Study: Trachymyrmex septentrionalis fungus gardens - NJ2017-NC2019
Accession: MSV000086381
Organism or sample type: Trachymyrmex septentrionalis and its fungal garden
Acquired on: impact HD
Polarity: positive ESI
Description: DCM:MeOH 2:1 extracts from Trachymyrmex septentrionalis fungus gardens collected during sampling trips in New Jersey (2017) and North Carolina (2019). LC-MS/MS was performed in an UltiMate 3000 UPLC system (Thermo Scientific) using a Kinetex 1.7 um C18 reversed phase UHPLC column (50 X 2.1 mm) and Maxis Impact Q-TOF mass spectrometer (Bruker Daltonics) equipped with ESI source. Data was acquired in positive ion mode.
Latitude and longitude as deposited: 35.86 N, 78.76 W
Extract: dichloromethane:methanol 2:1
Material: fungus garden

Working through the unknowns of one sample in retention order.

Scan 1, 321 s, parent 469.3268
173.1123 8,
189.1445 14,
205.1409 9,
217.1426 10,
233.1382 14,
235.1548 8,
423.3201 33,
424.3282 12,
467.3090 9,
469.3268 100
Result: Neutral losses: CH2O2 to 423.3201.

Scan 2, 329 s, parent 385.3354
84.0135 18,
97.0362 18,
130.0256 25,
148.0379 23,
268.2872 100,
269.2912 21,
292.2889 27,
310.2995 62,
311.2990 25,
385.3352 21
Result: Unassigned.

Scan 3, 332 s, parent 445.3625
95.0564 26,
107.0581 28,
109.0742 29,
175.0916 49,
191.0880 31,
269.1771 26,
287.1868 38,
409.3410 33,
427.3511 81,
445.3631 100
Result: Neutral losses: H2O to 427.3511, 2 H2O to 409.3410.

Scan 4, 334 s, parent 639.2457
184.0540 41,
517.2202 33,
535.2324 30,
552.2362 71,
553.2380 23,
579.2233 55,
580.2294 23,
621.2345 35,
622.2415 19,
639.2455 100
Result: C35H35N4O8+; most likely C35H34N4O8 as [M+H]+. No structure assigned.
Peak formulas, by exact mass: 639.2455 precursor; 622.2415 C35H34N4O7+•; 621.2345 C35H33N4O7+; 579.2233 C33H31N4O6+; 552.2362 C32H32N4O5+•; 517.2202 C29H31N3O6+•

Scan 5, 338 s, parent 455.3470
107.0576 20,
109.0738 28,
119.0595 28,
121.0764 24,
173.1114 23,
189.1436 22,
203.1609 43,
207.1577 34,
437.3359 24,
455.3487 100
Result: Neutral losses: H2O to 437.3359. Low-mass fragments fit 121.0764 C7H9N2+.

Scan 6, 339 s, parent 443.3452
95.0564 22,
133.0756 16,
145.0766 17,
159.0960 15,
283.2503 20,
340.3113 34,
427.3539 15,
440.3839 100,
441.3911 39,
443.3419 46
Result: Low-mass fragments fit 133.0756 C8H9N2+.

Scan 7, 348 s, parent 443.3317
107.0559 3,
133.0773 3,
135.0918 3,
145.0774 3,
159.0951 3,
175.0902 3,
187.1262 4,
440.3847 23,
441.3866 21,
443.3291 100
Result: Low-mass fragments fit 135.0918 C8H11N2+.

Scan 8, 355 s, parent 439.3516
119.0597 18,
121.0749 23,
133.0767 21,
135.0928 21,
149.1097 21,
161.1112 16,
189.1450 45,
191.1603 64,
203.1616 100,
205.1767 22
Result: Not annotated.

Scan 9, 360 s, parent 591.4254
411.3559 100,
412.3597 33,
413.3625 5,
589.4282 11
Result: Best ion formula, uncertain: C35H59O7+. A better scan would help confirm this. Some main peaks are unassigned, so the spectrum may be mixed.

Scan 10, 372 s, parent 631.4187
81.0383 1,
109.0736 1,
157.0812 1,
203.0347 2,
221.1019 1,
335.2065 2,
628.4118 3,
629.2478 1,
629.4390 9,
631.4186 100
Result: Best ion formula, uncertain: C35H60NaO8+. A better scan would help confirm this.

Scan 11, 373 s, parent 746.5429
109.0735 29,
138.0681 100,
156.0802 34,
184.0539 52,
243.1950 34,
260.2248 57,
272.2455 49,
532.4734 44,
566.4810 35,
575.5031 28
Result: Unassigned.

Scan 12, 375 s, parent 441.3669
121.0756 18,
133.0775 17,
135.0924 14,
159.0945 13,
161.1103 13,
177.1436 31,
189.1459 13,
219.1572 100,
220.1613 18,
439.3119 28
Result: Low-mass fragments fit 121.0756 C7H9N2+.

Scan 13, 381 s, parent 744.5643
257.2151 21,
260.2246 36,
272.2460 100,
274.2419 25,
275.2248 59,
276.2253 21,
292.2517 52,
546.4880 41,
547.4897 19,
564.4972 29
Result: Best ion formula, uncertain: C41H78NO10+.

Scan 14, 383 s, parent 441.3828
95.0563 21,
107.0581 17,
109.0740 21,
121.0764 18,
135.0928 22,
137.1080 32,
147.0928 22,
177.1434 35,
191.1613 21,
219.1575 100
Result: Low-mass fragments fit 121.0764 C7H9N2+.

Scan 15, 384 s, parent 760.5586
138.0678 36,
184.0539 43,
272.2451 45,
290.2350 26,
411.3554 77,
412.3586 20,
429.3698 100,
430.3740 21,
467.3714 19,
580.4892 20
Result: No annotation.
